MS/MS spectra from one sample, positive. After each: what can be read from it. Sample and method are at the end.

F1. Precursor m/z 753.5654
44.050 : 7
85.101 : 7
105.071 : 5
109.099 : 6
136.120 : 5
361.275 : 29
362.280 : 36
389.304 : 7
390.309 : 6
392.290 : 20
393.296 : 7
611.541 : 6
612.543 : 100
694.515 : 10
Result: Small ions: 85.101 C6H13+, 44.050 C2H6N+. Elutes at 6.8 min.

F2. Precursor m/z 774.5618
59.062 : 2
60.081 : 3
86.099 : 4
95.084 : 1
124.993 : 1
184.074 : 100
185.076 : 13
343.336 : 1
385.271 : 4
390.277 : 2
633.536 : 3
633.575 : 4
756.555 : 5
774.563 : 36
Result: C42H81NO9P+; most likely C42H80NO9P as [M+H]+. No structure assigned. Elutes at 7.0 min.
Peak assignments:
774.563 precursor
756.555 C42H79NO8P+ (loss of H2O)
385.271 C18H42O6P+
184.074 C5H15NO4P+

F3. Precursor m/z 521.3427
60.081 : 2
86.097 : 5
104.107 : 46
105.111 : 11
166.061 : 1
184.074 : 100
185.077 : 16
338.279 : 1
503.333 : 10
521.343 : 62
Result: Probably LPC 18:2, C26H50NO7P, as [M+H]+. What was isolated is the M+1 isotope of that ion. Elutes at 7.0 min.

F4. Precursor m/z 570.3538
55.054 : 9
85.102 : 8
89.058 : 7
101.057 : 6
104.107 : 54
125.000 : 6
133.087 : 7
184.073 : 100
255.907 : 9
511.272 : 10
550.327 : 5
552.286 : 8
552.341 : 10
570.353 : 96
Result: Probably LPC 22:5, C30H52NO7P, as [M+H]+. Elutes at 7.0 min.
Peak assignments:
570.353 precursor
184.073 C5H15NO4P+
125.000 C2H6O4P+
104.107 C5H14NO+
85.102 C6H13+
55.054 C4H7+

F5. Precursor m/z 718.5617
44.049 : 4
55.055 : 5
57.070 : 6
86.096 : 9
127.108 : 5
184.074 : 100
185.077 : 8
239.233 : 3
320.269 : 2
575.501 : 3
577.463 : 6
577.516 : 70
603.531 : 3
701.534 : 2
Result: Small ions: 86.096 C5H12N+, 57.070 C4H9+, 55.055 C4H7+. Elutes at 7.3 min.

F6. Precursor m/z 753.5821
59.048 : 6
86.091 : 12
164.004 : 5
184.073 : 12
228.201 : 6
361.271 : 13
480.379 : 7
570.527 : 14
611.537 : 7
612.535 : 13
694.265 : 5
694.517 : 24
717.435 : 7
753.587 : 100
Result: Small ions: 59.048 C3H7O+. Elutes at 7.3 min.

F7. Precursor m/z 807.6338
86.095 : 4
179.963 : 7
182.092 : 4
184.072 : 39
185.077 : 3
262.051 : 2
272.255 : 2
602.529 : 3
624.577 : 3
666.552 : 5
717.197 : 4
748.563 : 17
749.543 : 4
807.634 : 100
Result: Ion formula probably C47H88N2O6P+. Elutes at 7.5 min.

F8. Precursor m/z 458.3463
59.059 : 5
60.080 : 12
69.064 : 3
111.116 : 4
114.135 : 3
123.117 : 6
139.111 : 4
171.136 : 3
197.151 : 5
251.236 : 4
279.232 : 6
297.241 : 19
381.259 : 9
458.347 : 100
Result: Tentatively the lipid CAR 18:1;O2 (C25H47NO6, [M+H]+). Elutes at 7.5 min.
Peak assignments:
458.347 precursor
297.241 C18H33O3+
279.232 C18H31O2+
251.236 C17H31O+
139.111 C9H15O+
123.117 C9H15+
111.116 C8H15+
60.080 C3H10N+

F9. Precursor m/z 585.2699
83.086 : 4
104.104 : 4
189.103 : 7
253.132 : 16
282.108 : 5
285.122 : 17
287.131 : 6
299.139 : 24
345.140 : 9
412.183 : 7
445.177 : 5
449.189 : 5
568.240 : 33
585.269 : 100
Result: C33H37N4O6+; most likely C33H36N4O6 as [M+H]+. No structure assigned. Class: Tetrapyrroles and derivatives. Elutes at 7.6 min.
Ranked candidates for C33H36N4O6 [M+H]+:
C=CC1=C(C)C(=O)NC1=Cc1[nH]c(Cc2[nH]c(C=C3NC(=O)C(C)=C3C=C)c(C)c2CCC(=O)O)c(CCC(=O)O)c1C, p=14%
C=Cc1c(O)[nH]c(=Cc2[nH]c(Cc3[nH]c(C=c4[nH]c(O)c(C=C)c4=C)c(C)c3CCC(=O)O)c(CCC(=O)O)c2C)c1=C, p=10%
C=C=c1c(C)c(O)[nH]c1=Cc1[nH]c(Cc2[nH]c(C=c3[nH]c(O)c(C)c3=C=C)c(C)c2CCC(=O)O)c(CCC(=O)O)c1C, p=6%
something else, p=70%
Peak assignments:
585.269 precursor
568.240 C33H34N3O6+ (loss of NH3)
445.177 C26H25N2O5+
412.183 C31H24O+•
345.140 C25H17N2+
299.139 C17H19N2O3+
287.131 C20H17NO+•
285.122 C16H17N2O3+
282.108 C12H16N3O5+
253.132 C16H17N2O+
189.103 C11H13N2O+
83.086 C6H11+

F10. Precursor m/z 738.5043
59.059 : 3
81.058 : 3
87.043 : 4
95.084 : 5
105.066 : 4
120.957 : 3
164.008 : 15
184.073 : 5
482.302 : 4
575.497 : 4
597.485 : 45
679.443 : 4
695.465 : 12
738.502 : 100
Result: Ion formula probably C41H73NO8P+. Elutes at 7.8 min.

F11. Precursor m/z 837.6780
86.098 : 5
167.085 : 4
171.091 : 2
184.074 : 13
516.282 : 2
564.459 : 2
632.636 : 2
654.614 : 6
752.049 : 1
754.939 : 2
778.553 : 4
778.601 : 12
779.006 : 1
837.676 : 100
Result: Ion formula probably C47H95N2NaO6P+. Elutes at 7.9 min.

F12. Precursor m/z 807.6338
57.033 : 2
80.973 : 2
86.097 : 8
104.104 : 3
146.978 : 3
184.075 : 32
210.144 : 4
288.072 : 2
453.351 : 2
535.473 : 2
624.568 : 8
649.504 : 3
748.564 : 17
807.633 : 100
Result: Tentatively the lipid SM 42:5;O2 (C47H87N2O6P, [M+H]+). Elutes at 8.0 min.
Peak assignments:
807.633 precursor
748.564 C44H79NO6P+ (loss of C3H9N)
649.504 C38H70N2O4P+
453.351 C27H50O3P+
86.097 C5H12N+
80.973 H2O3P+
57.033 C3H5O+

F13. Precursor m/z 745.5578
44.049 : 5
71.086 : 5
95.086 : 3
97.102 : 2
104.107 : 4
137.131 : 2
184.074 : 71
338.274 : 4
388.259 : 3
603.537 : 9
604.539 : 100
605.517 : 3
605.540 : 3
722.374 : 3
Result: Mass differences fit C2H8NO4P to 604.539. Small ions: 71.086 C5H11+. Elutes at 8.0 min.

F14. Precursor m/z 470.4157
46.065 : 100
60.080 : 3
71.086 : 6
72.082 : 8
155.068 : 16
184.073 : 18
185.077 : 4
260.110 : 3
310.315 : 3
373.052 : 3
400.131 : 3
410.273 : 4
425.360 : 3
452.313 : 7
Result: Small ions: 72.082 C4H10N+, 71.086 C5H11+, 46.065 C2H8N+. Elutes at 8.2 min.

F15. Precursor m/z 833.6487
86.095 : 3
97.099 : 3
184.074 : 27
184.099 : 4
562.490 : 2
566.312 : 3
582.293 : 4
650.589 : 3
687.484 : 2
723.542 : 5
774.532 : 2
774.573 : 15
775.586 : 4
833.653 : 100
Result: Ion formula probably C47H91N2NaO6P+. Elutes at 8.3 min.
Peak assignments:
833.653 precursor
775.586 C44H83NNaO6P+•
774.573 C44H82NNaO6P+ (loss of C3H9N)
650.589 C44H76NO2+

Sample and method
Organism: Homo sapiens
Instrument: 6545 Q-TOF LC/MS
This injection: gradient duration: 120 min; dose: 10 uL injection
Data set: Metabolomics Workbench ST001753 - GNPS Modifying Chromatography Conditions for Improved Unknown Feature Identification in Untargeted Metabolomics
Keywords: GNPS
